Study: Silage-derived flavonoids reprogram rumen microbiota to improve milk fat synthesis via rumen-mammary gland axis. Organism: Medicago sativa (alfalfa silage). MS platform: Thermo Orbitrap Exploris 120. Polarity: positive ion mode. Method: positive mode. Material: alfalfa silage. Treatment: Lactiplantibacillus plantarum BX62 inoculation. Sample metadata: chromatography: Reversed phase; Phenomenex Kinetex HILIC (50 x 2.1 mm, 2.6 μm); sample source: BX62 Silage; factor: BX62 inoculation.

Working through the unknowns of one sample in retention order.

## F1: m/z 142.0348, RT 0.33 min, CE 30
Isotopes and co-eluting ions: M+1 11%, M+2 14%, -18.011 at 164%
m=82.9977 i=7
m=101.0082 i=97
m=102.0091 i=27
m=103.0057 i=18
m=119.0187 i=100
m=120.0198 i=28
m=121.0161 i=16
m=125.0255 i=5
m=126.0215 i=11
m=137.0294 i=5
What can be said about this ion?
Reads as magnesium adduct ion (MgC4H8NO3+).

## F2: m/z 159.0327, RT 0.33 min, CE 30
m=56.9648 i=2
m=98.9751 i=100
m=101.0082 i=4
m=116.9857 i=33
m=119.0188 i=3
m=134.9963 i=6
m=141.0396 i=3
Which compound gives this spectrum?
Likely inorganic or metal-containing ion. The spectrum may be mixed.

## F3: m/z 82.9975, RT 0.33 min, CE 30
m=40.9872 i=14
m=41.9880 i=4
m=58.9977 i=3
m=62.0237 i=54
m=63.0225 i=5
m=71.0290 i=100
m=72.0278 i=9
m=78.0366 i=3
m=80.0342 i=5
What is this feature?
No confident formula. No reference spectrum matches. The spectrum may be mixed.

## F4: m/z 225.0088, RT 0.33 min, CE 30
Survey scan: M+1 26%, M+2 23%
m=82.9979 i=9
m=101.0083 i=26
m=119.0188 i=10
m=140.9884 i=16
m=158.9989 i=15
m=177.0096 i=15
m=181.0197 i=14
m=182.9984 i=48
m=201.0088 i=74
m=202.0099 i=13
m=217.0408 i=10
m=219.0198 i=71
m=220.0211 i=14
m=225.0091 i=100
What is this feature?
Precursor loses C2H2O to 182.9984, CO2 to 181.0197. No confident formula. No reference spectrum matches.

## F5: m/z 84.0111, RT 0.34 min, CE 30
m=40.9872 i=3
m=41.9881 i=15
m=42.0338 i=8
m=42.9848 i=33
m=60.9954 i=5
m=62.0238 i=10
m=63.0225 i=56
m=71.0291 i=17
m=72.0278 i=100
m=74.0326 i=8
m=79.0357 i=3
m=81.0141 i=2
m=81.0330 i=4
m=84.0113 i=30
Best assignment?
No confident formula. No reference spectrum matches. The spectrum may be mixed.

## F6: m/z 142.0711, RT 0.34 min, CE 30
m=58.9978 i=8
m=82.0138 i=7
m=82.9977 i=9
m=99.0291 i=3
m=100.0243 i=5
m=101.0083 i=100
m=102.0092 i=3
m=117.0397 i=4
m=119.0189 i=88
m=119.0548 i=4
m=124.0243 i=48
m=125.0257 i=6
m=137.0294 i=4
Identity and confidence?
Reads as magnesium adduct ion (MgC5H12NO2+). The spectrum may be mixed.

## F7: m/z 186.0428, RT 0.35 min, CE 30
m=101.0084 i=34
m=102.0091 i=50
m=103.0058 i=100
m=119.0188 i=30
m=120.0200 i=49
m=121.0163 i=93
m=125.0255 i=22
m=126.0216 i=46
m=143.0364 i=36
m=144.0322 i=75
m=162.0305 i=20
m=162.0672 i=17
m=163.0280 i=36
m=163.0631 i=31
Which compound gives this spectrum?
Precursor loses C2H2O to 144.0322, HNCO to 143.0364, C2H4O2 to 126.0216. No confident formula. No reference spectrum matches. The spectrum may be mixed.

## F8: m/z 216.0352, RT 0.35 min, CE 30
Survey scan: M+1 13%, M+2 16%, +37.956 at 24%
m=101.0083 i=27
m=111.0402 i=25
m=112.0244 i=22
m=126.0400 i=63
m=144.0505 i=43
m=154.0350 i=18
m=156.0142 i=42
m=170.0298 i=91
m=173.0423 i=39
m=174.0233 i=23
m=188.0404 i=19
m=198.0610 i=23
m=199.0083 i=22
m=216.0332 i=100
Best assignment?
Precursor loses NH3 to 199.0083, CO to 188.0404, CH2O2 to 170.0298, C2H4O2 to 156.0142. No confident formula. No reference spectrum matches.

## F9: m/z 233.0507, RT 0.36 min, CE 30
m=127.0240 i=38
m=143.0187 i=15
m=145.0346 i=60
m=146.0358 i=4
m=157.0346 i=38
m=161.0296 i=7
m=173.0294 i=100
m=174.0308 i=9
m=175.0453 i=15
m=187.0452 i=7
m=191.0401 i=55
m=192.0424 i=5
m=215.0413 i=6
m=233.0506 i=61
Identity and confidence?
Precursor loses C2H2O to 191.0401, C2H4O2 to 173.0294. No confident formula. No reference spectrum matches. The spectrum may be mixed.

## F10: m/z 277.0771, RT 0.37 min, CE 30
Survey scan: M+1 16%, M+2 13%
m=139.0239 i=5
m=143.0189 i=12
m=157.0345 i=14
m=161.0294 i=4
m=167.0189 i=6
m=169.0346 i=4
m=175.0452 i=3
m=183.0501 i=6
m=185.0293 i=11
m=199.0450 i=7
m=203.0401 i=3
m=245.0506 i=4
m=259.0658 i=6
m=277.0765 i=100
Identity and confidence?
Precursor loses H2O to 259.0658, CH4O to 245.0506. No confident formula. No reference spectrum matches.

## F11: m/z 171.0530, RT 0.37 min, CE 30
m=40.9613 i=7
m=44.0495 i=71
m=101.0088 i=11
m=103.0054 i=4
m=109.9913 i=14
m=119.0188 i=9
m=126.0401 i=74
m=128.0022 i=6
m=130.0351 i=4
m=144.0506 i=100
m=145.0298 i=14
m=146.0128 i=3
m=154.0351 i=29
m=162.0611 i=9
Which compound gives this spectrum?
Ion formula C5H12KN2O2+; adduct and structure open. Another ion of the same compound would help confirm this. Some main peaks are unassigned, so the spectrum may be mixed. The spectrum may be mixed.

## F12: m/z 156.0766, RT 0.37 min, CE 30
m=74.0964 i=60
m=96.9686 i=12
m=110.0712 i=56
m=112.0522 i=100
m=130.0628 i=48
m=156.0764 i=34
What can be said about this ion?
Ion formula C6H10N3O2+; adduct and structure open. The spectrum may be mixed.

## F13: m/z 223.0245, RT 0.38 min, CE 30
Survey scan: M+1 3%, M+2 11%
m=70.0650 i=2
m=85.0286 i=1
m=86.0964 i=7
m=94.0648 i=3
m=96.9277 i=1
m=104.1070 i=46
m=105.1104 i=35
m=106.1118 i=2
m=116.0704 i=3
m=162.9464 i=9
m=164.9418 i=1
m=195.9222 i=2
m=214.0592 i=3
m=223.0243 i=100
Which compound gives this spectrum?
No confident formula. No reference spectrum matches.

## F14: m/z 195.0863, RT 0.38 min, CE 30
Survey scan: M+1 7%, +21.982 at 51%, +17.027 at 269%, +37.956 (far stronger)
m=69.0335 i=5 <C4H5O+>
m=71.0492 i=9 <C4H7O+>
m=75.0438 i=3
m=81.0335 i=78 <C5H5O+>
m=82.0368 i=3
m=85.0285 i=6 <C4H5O2+>
m=94.9297 i=36
m=99.0441 i=4 <C5H7O2+ loss of C2H8O4>
m=109.0284 i=100 <C6H5O2+ loss of CH10O4>
m=110.0324 i=3
m=113.0595 i=2
m=127.0389 i=13 <C6H7O3+ loss of CH8O3>
m=141.0548 i=3
m=151.9512 i=45
Best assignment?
Tentatively Quebrachitol, COC1C(O)C(O)C(O)C(O)C1O or a related isomer (C7H14O6, [M+H]+).
Possible structures for C7H14O6 [M+H]+ (probability): 56% Quebrachitol, COC1C(O)C(O)C(O)C(O)C1O; 4% COCC1(O)C(O)C(O)C(O)C1O (in silico); 40% something else

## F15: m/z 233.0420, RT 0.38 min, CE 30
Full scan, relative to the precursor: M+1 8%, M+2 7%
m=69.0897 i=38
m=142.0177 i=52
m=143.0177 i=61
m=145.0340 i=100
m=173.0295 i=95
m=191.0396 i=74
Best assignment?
Ion formula probably C7H14KO6+. Another ion of the same compound would help confirm this. Some main peaks are unassigned, so the spectrum may be mixed.

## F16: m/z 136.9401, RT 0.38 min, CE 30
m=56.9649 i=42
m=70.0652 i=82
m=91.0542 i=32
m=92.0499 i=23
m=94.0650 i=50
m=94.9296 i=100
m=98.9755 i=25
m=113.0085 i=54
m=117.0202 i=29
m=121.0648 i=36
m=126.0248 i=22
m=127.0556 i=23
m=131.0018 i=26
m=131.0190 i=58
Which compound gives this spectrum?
Precursor loses C2H2O to 94.9296. No confident formula. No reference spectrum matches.

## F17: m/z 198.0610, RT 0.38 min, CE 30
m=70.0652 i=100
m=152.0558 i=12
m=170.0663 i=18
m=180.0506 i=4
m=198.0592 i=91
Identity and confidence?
Ranked ion formulas (unconfirmed): C5H12NO7+ (81% of fragment height). The first would be C5H11NO7 as [M+H]+. Assuming C5H12NO7+: assigned ions: 170.0663 C4H12NO6+, 152.0558 C4H10NO5+. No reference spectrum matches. The spectrum may be mixed.

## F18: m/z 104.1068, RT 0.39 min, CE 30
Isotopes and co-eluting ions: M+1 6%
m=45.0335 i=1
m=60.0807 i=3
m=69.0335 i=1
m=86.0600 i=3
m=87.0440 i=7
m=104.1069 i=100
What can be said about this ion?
Ion formula C5H14NO+; adduct and structure open. This scan alone may not settle the call.

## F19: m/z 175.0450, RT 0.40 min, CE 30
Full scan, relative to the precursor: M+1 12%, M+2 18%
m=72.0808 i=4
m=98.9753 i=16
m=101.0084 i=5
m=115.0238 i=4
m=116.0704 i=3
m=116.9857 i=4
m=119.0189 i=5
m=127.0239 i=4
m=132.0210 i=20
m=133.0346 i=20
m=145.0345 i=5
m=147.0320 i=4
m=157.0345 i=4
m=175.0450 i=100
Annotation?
Precursor loses H2O to 157.0345, CH2O to 145.0345, C2H2O to 133.0346, C2H4O2 to 115.0238. No confident formula. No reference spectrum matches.

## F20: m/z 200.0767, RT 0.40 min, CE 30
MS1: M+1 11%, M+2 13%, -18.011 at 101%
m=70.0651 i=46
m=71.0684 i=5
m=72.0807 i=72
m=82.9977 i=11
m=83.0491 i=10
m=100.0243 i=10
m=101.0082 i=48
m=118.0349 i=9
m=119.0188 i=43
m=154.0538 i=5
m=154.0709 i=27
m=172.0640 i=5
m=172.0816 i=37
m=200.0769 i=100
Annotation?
Precursor loses CO to 172.0816, CH2O2 to 154.0709. No confident formula. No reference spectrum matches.

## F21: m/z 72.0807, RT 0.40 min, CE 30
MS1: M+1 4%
m=55.0542 i=38 <C4H7+ loss of NH3>
m=57.0573 i=2
m=72.0807 i=100 <C4H10N+ (precursor)>
Annotation?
Ion formula C4H10N+; adduct and structure open.

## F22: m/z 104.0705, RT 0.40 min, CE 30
m=45.0335 i=10 <C2H5O+ loss of C2H5NO>
m=60.0807 i=33 <C3H10N+ loss of CO2>
m=69.0335 i=10 <C4H5O+ loss of H2O + NH3>
m=86.0600 i=39 <C4H8NO+ loss of H2O>
m=87.0440 i=100 <C4H7O2+ loss of NH3>
m=104.0710 i=40 <C4H10NO2+ (precursor)>
Identity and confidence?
Likely gamma-Aminobutyric acid, NCCCC(=O)O (C4H9NO2, [M+H]+). The spectrum may be mixed.
Possible structures for C4H9NO2 [M+H]+ (probability): 72% gamma-Aminobutyric acid, NCCCC(=O)O; 28% something else

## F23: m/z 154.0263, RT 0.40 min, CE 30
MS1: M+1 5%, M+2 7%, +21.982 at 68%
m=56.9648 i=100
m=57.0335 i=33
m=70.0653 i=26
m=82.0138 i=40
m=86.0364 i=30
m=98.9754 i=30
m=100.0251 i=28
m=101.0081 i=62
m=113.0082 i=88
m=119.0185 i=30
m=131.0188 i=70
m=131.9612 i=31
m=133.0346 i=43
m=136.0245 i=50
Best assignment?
Small ions: 70.0653 C4H8N+, 57.0335 C3H5O+. Possible markers: 70.0653 (proline immonium). No confident formula. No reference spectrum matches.

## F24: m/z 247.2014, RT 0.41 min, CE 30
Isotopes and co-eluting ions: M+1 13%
m=104.1069 i=100 <C5H14NO+>
m=105.1104 i=3
Identity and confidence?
Ion formula probably C12H27N2O3+.

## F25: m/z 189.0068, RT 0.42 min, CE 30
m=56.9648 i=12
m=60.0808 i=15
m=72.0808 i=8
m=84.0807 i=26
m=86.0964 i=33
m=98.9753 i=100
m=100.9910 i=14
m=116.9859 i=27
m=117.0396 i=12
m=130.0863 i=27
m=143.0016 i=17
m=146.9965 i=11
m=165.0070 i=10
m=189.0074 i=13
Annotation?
No confident formula. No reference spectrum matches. The spectrum may be mixed.

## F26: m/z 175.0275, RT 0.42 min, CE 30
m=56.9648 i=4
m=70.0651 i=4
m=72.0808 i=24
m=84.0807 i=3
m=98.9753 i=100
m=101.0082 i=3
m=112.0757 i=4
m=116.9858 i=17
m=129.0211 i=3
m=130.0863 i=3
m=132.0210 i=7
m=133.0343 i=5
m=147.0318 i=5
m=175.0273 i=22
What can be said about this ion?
Likely metal adduct ion. The spectrum may be mixed.

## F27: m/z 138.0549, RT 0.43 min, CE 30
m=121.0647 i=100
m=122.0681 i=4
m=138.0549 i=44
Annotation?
Ion formula probably C7H8NO2+. Some main peaks are unassigned, so the spectrum may be mixed. The spectrum may be mixed.

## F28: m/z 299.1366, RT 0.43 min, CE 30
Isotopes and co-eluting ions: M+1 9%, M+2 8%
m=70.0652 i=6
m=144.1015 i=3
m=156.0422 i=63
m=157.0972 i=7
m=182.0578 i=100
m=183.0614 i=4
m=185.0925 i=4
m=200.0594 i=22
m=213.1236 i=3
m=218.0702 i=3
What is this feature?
Ranked ion formulas (unconfirmed): C10H24N2O6P+ (88% of fragment height). The first would be C10H23N2O6P as [M+H]+. Assuming C10H24N2O6P+: fragment formulas: 185.0925 C8H13N2O3+, 182.0578 C5H13NO4P+, 157.0972 C7H13N2O2+, 156.0422 C3H11NO4P+, 70.0652 C4H8N+. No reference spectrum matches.

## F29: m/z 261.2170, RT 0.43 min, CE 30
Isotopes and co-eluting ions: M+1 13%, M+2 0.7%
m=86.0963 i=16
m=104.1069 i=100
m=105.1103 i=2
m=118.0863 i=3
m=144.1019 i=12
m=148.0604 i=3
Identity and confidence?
Ranked ion formulas (unconfirmed): C13H29N2O3+ (82% of fragment height). The first would be C13H28N2O3 as [M+H]+. Assuming C13H29N2O3+: main product ions: 144.1019 C7H14NO2+, 104.1069 C5H14NO+, 86.0963 C5H12N+. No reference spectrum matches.
